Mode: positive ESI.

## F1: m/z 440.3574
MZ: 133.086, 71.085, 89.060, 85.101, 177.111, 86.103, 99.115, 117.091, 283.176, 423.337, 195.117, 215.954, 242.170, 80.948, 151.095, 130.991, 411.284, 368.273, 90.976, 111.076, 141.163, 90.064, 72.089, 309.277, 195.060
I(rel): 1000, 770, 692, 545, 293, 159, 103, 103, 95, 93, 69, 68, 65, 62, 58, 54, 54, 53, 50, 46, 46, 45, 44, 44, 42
label: C6H13O3+, C5H11+, C4H9O2+, C6H13+, C8H17O4+, -, -, C6H13O2+, C12H27O7+, -, -, -, -, -, -, -, -, -, -, -, C10H21+, -, -, C20H37O2+, -
ID: Tentatively CCCCCCCCCCOCCOCCOCCOCCOCCOCCO or a related isomer (C22H46O7, [M+NH4]+). Estimated probability 0.60. It comes off at 19.5 min.
Chance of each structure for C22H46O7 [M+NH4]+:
60% CCCCCCCCCCOCCOCCOCCOCCOCCOCCO
6% CC(C)CCCCCCCOCCOCCOCCOCCOCCOCCO
34% none of these

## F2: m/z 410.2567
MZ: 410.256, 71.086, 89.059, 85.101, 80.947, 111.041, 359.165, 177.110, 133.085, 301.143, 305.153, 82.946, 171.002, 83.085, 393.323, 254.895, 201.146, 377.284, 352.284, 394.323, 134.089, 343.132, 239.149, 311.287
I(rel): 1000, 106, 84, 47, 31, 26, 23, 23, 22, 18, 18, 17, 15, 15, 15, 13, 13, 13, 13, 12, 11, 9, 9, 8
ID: By mass alone: 89.059 C4H9O2+, 85.101 C6H13+, 83.085 C6H11+, 71.086 C5H11+. Formula: undetermined. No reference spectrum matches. It comes off at 19.7 min.

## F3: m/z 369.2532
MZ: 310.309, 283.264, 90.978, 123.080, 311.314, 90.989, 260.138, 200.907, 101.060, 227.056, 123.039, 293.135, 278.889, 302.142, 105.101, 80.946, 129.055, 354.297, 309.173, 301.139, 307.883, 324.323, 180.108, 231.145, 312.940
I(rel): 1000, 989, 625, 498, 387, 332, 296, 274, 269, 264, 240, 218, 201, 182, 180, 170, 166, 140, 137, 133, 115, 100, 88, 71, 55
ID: By mass alone: 129.055 C6H9O3+, 105.101 C4H13N2O+, 101.060 C5H9O2+. Formula: undetermined. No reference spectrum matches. It comes off at 19.5 min.

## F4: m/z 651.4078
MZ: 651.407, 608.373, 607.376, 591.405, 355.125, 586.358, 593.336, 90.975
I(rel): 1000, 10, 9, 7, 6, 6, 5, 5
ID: Best ion formula, uncertain: C31H64KO11+. This ion alone may not settle the call. It comes off at 20.1 min.

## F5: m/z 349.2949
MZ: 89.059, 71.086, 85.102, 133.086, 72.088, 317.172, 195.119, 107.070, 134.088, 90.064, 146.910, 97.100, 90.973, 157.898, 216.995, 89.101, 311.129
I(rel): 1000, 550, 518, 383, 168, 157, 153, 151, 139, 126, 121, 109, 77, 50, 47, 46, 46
label: -, C5H11+, C6H13+, -, -, -, -, C4H11O3+, -, -, -, C7H13+, -, -, -, -, -
ID: Likely formula C19H40O5 ([M+H]+, ion C19H41O5+). A better scan would help confirm this. Estimated probability 0.84. It comes off at 20.0 min.
Chance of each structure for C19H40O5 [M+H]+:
37% 2-[2-[2-(2-undecoxyethoxy)ethoxy]ethoxy]ethanol, CCCCCCCCCCCOCCOCCOCCOCCO
5% 2-[2-[2-[2-(3-methyldecoxy)ethoxy]ethoxy]ethoxy]ethanol, CCCCCCCC(C)CCOCCOCCOCCOCCO
4% 2-[2-[2-[2-(7-ethylnonoxy)ethoxy]ethoxy]ethoxy]ethanol, CCC(CC)CCCCCCOCCOCCOCCOCCO
3% 2-[2-[2-[2-(8-methyldecoxy)ethoxy]ethoxy]ethoxy]ethanol, CCC(C)CCCCCCCOCCOCCOCCOCCO
3% 2-[2-[2-[2-(2-ethylnonoxy)ethoxy]ethoxy]ethoxy]ethanol, CCCCCCCC(CC)COCCOCCOCCOCCO
48% none of these

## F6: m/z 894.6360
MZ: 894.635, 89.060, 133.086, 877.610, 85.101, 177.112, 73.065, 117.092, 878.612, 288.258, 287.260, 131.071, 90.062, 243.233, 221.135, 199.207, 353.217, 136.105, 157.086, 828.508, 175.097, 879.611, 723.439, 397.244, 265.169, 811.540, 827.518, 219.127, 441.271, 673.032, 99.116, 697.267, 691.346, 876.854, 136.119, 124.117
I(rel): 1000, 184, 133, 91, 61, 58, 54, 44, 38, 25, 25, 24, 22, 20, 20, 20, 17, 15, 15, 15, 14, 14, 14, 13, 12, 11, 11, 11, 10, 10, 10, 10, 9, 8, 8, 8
label: precursor, C4H9O2+, C6H13O3+, C43H89O17+, C6H13+, C8H17O4+, C4H9O+, -, -, -, C20H33N+•, -, -, C15H31O2+, -, C13H27O+, C16H33O8+, -, C8H13O3+, -, C8H15O4+, -, C32H67O17+, C18H37O9+, -, -, -, -, C20H41O10+, -, -, -, -, -, -, -
ID: Tentatively CCCCCCCCCCCOCCOCCOCCOCCOCCOCCOCCOCCOCCOCCOCCOCCOCCOCCOCCOCCO or a related isomer (C43H88O17, [M+NH4]+). Estimated probability 0.63. It comes off at 20.2 min.
Chance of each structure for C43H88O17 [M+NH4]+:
63% CCCCCCCCCCCOCCOCCOCCOCCOCCOCCOCCOCCOCCOCCOCCOCCOCCOCCOCCOCCO
37% none of these

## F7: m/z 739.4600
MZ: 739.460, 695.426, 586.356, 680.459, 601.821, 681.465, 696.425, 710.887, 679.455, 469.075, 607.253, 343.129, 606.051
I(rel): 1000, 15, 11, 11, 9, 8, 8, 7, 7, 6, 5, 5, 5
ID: Best ion formula, uncertain: C35H72KO13+. This ion alone may not settle the call. It comes off at 20.1 min.

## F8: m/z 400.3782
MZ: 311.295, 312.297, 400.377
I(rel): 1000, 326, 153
label: C20H39O2+, -, precursor
ID: Best ion formula, uncertain: C24H50NO3+. A better scan would help confirm this. Estimated probability 0.84. It comes off at 19.7 min.
Chance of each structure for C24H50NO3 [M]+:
33% 2-hydroxyethyl-dimethyl-(2-octadecanoyloxyethyl)azanium, CCCCCCCCCCCCCCCCCC(=O)OCC[N+](C)(C)CCO
67% none of these

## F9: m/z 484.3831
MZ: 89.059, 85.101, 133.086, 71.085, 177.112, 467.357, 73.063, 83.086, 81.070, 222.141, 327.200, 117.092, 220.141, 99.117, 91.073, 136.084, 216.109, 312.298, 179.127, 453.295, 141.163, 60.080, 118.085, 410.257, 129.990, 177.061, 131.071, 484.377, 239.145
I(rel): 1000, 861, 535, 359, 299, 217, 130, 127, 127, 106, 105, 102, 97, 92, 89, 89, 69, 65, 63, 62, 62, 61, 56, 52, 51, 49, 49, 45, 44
label: C4H9O2+, C6H13+, C6H13O3+, C5H11+, C8H17O4+, C24H51O8+, -, C6H11+, C6H9+, -, C14H31O8+, -, -, C7H15+, -, -, -, -, C8H19O4+, -, C10H21+, -, -, -, -, -, C6H11O3+, -, -
ID: Tentatively CCCCCCCCCCOCCOCCOCCOCCOCCOCCOCCO or a related isomer (C24H50O8, [M+NH4]+). Likely class: Organooxygen compounds. Estimated probability 0.63. It comes off at 19.5 min.
Chance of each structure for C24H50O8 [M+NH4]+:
63% CCCCCCCCCCOCCOCCOCCOCCOCCOCCOCCO
37% none of these

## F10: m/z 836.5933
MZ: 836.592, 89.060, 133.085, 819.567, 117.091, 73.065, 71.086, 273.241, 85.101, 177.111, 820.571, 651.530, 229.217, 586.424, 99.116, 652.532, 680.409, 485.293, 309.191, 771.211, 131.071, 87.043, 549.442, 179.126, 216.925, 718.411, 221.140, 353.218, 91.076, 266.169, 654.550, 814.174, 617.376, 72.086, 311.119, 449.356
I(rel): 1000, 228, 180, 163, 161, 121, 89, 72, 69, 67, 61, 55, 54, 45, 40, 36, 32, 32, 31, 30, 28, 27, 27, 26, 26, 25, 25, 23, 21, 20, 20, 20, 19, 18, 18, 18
label: precursor, C4H9O2+, C6H13O3+, C40H83O16+, C6H13O2+, C4H9O+, C5H11+, C16H33O3+, C6H13+, -, -, -, C14H29O2+, -, C7H15+, C35H74NO9+, C29H62NO16+, -, C14H29O7+, -, C6H11O3+, -, -, -, -, -, C13H19NO2+•, C16H33O8+, C4H11O2+, -, -, -, -, -, -, -
ID: Best ion formula, uncertain: C40H86NO16+. Estimated probability 0.74. It comes off at 19.9 min.

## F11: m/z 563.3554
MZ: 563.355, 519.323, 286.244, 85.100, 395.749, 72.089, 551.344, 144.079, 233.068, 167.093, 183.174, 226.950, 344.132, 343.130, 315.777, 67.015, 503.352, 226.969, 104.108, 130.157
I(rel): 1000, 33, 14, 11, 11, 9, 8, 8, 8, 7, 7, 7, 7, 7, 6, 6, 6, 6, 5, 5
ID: Best ion formula, uncertain: C27H56KO9+. This ion alone may not settle the call. It comes off at 20.0 min.

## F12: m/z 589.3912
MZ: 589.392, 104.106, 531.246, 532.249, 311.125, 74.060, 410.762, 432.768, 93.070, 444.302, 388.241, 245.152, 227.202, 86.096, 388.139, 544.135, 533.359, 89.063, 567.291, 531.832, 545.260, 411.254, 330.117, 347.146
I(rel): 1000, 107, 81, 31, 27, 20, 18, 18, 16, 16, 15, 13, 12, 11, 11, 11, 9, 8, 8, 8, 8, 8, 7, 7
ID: By mass alone: 104.106 C5H14NO+, 93.070 C7H9+, 86.096 C5H12N+, 74.060 C3H8NO+. Formula: undetermined. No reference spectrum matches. It comes off at 19.8 min.

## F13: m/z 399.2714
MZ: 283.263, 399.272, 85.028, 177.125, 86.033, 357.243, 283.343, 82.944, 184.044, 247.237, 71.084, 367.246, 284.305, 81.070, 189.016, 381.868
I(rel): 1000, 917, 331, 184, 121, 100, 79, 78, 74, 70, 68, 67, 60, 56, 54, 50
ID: By mass alone: 85.028 C4H5O2+, 81.070 C6H9+. Formula: undetermined. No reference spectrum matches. It comes off at 19.1 min.

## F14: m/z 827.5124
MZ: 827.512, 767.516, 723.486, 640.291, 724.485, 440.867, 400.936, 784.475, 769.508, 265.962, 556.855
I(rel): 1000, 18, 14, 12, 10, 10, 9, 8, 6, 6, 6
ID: Best ion formula, uncertain: C39H80KO15+. This ion alone may not settle the call. It comes off at 20.2 min.

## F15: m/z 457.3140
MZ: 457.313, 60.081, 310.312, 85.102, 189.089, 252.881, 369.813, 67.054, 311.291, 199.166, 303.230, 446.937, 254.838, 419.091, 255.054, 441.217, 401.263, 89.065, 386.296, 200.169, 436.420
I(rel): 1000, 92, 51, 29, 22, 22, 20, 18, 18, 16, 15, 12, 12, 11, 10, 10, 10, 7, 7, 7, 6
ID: By mass alone: 85.102 C6H13+, 67.054 C5H7+, 60.081 C3H10N+. Formula: undetermined. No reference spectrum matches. It comes off at 19.6 min.

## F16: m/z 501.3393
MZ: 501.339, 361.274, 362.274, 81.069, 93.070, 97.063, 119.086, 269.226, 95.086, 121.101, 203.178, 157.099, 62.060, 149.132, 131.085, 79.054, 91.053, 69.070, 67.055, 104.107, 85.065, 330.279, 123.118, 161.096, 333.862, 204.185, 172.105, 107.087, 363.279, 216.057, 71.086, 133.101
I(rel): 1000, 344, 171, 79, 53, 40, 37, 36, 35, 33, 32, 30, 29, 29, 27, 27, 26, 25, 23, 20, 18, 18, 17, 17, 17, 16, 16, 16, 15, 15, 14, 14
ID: By mass alone: 149.132 C11H17+, 131.085 C10H11+, 121.101 C9H13+, 119.086 C9H11+, 104.107 C5H14NO+, 95.086 C7H11+, 93.070 C7H9+, 91.053 C7H7+, 85.065 C5H9O+, 81.069 C6H9+, 79.054 C6H7+, 69.070 C5H9+, 67.055 C5H7+, 62.060 C2H8NO+. Formula: undetermined. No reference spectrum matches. It comes off at 19.7 min.

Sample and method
Sample origin: Homo sapiens
Acquired on: 6540 Q-TOF LC/MS
Study design: Human MAIT cells from healthy donors were stimulated for 16 h with cytokines (IL-12/IL-18), anti-CD3/CD28 antibodies or both, and compared with unstimulated cells. The study asks how TCR-dependent and TCR-independent stimulation change the intracellular metabolome.
Sample: time: 16 h; material: MAIT cells (CD161+ TCR Va7.2+), intracellular extract; treatment: unstimulated control
Data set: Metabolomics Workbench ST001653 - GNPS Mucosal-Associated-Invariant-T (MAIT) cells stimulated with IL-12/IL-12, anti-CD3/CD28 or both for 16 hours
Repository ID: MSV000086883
